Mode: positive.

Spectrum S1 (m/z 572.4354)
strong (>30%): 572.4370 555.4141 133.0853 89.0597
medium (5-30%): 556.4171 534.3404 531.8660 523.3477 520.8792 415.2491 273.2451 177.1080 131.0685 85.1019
Tentative composition C28H62NO10+. Observed at 357 s.

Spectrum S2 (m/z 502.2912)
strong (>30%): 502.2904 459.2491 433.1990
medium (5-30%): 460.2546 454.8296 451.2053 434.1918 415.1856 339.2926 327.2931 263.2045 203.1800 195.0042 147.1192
Tentative composition C23H46NNaO7P+. Observed at 358 s.

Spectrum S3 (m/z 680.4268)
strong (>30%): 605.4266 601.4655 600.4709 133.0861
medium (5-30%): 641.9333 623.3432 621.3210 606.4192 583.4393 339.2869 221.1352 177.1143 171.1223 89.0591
Losses from the precursor: SO3 to 600.4709. Small ions: 89.0591 C4H9O2+. Observed at 358 s.

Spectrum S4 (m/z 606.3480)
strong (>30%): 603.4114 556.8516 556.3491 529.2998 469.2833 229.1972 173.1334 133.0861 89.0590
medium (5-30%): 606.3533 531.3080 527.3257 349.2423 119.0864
Tentative composition C29H52NO12+. A better scan would help confirm this. Observed at 359 s.

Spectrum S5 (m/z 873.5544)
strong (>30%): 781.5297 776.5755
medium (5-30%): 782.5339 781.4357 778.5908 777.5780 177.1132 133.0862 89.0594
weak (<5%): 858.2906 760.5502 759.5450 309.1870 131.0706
Tentative composition C46H82O13P+. The call may need more than this one scan. Observed at 360 s.

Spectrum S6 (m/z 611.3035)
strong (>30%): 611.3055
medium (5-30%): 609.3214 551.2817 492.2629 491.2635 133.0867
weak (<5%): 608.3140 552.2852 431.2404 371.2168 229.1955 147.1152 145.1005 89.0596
Ion C29H48NaO12+, likely [M+Na]+ of C29H48O12; structure open. A better scan would help confirm this. Estimated probability 0.79. Observed at 360 s.
Fragment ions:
89.0596 C4H9O2+
145.1005 C11H13+
229.1955 C17H25+
371.2168 C21H32NaO4+
431.2404 C23H36NaO6+
551.2817 C27H44NaO10+ (C2H4O2 lost)
611.3055 precursor

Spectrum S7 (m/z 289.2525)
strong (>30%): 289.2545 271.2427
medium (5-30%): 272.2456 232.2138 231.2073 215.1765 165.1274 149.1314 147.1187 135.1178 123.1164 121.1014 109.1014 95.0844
Losses from the precursor: H2O to 271.2427. Ranked ion formulas (unconfirmed): C20H33O+ 0.95. Under C20H33O+: fragment formulas: 271.2427 C20H31+, 165.1274 C11H17O+, 149.1314 C11H17+, 123.1164 C9H15+, 121.1014 C9H13+, 109.1014 C8H13+, 95.0844 C7H11+. Observed at 362 s.

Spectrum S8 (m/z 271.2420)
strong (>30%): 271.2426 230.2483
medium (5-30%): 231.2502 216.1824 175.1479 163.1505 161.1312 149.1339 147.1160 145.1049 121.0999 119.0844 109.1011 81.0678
Composition C20H31+; not identified further. A better scan would help confirm this. Observed at 362 s.

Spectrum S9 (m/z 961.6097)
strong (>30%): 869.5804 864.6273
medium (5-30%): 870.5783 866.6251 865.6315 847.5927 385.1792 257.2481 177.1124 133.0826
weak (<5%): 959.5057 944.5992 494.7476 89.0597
Tentative composition C46H93N2O14P2+. The selected precursor is its M+2 isotope peak. Estimated probability 0.51. Observed at 362 s.

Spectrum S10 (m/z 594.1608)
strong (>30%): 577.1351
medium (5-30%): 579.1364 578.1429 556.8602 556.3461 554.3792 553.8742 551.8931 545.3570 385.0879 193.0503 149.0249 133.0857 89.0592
Losses from the precursor: NH3 to 577.1351. Small ions: 89.0592 C4H9O2+. Ranked ion formulas (unconfirmed): C30H28NO12+ 0.40. Observed at 364 s.

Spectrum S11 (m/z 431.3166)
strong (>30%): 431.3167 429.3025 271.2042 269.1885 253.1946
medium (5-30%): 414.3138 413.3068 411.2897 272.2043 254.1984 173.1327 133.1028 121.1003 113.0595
Ion C27H43O4+, likely [M+H]+ of C27H42O4; structure open. Likely class: Steroids and steroid derivatives. Estimated probability 0.93. Observed at 364 s.
Fragment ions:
113.0595 C6H9O2+
121.1003 C9H13+
173.1327 C13H17+
253.1946 C19H25+
269.1885 C19H25O+
271.2042 C19H27O+
413.3068 C27H41O3+ (H2O lost)
414.3138 C27H42O3+•
431.3167 precursor

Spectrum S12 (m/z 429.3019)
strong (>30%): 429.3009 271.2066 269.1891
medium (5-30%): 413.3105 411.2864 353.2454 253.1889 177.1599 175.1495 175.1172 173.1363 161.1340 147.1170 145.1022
Composition C27H41O4+; not identified further. A better scan would help confirm this. Observed at 364 s.

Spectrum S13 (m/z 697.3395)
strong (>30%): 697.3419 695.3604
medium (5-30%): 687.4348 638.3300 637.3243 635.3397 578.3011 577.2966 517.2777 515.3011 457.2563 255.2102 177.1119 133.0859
Tentative composition C33H54NaO14+. A better scan would help confirm this. Estimated probability 0.80. Observed at 366 s.
Fragment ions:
177.1119 C8H17O4+
255.2102 C19H27+
457.2563 C25H38NaO6+
515.3011 C30H43O7+
517.2777 C27H42NaO8+
635.3397 C32H52NaO11+ (CH2O3 lost)
637.3243 C33H49O12+ (H5NaO2 lost)
697.3419 precursor

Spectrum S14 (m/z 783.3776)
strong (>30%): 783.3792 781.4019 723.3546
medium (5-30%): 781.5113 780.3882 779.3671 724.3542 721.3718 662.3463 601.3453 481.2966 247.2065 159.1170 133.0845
Losses from the precursor: C2H4O2 to 723.3546. Small ions: 159.1170 C12H15+. Observed at 367 s.

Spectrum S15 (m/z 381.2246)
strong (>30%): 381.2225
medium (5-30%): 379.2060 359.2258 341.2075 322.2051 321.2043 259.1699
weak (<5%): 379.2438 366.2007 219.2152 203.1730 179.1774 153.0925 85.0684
Tentative composition C19H34NaO6+. Observed at 367 s.

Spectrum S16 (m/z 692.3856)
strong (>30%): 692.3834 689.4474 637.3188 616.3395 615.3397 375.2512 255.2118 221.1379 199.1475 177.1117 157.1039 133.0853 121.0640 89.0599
Tentative composition C33H58NO14+. Estimated probability 0.65. Observed at 367 s.
Fragment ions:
89.0599 C4H9O2+
121.0640 C8H9O+
177.1117 C8H17O4+
199.1475 C15H19+
221.1379 C10H21O5+
255.2118 C19H27+
375.2512 C23H35O4+
615.3397 C31H51O12+ (C2H7NO2 lost)
692.3834 precursor

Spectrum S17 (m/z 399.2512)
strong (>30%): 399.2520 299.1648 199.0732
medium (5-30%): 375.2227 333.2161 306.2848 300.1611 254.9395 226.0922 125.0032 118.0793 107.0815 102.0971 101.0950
Tentatively Tri(butoxyethyl)phosphate, CCCCOCCOP(=O)(OCCOCCCC)OCCOCCCC or a related isomer (C18H39O7P, [M+H]+). Likely class: Organic phosphoric acids and derivatives. Estimated probability 0.69. Observed at 367 s.
Structure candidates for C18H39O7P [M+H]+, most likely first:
Tri(butoxyethyl)phosphate, CCCCOCCOP(=O)(OCCOCCCC)OCCOCCCC, p=0.64
tris[1-(2-methylpropoxy)ethyl] phosphate, CC(C)COC(C)OP(=O)(OC(C)OCC(C)C)OC(C)OCC(C)C, p=0.06
none of these, p=0.30
Fragment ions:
101.0950 C6H13O+
199.0732 C6H16O5P+
333.2161 C17H34O4P+ (CH6O3 lost)

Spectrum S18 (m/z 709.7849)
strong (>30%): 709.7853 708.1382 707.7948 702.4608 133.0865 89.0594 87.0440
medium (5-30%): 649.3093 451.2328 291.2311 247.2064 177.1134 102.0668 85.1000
Small ions: 89.0594 C4H9O2+, 87.0440 C4H7O2+, 85.1000 C6H13+. Observed at 368 s.

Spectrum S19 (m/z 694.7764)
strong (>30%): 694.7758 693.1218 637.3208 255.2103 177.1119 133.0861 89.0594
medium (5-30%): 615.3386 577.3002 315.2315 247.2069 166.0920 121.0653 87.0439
Small ions: 121.0653 C8H9O+, 89.0594 C4H9O2+, 87.0439 C4H7O2+. Observed at 368 s.

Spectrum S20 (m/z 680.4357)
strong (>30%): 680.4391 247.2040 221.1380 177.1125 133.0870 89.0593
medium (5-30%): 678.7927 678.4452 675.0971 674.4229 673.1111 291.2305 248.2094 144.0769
Small ions: 89.0593 C4H9O2+. Observed at 368 s.

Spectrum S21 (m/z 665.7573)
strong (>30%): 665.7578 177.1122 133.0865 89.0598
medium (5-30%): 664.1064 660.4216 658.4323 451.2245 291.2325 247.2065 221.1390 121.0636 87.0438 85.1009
Small ions: 89.0598 C4H9O2+, 87.0438 C4H7O2+, 85.1009 C6H13+. Observed at 368 s.

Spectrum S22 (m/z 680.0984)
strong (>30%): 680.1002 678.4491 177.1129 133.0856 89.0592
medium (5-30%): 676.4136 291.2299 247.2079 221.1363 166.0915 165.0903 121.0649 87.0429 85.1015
Small ions: 121.0649 C8H9O+, 89.0592 C4H9O2+, 87.0429 C4H7O2+, 85.1015 C6H13+. Observed at 369 s.

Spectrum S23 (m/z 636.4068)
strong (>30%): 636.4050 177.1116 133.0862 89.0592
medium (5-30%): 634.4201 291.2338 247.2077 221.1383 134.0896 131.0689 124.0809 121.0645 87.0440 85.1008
Small ions: 89.0592 C4H9O2+, 87.0440 C4H7O2+, 85.1008 C6H13+. Observed at 369 s.

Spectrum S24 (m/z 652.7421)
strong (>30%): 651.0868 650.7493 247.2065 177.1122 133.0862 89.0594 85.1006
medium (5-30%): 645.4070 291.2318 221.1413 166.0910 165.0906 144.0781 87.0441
Small ions: 89.0594 C4H9O2+, 87.0441 C4H7O2+, 85.1006 C6H13+. Observed at 369 s.

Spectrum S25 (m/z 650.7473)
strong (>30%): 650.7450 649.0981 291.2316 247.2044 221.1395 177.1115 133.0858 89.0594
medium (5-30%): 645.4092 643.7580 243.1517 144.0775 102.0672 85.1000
Small ions: 89.0594 C4H9O2+, 85.1000 C6H13+. Observed at 370 s.

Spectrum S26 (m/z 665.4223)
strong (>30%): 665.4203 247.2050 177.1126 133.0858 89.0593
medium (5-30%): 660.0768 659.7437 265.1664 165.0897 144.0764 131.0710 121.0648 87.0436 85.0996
Small ions: 131.0710 C6H11O3+, 121.0648 C8H9O+, 89.0593 C4H9O2+, 87.0436 C4H7O2+. Observed at 370 s.

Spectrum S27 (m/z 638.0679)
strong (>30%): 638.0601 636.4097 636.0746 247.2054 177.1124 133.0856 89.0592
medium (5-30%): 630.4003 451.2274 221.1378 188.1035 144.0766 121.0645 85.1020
Small ions: 89.0592 C4H9O2+, 85.1020 C6H13+. Observed at 370 s.

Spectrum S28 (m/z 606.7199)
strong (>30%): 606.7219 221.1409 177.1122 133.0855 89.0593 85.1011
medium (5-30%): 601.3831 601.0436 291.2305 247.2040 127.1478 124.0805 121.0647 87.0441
Small ions: 127.1478 C9H19+, 89.0593 C4H9O2+, 87.0441 C4H7O2+, 85.1011 C6H13+. Observed at 370 s.

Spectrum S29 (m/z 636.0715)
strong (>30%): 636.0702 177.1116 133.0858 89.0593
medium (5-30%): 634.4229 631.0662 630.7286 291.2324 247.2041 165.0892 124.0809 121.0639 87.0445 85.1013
Small ions: 89.0593 C4H9O2+, 87.0445 C4H7O2+, 85.1013 C6H13+. Observed at 371 s.

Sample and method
Organism: Homo sapiens
Instrument: maXis
Study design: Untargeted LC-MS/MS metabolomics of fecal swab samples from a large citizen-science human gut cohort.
Material: feces
Extract: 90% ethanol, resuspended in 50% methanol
Project: AmericanGut3K dataset
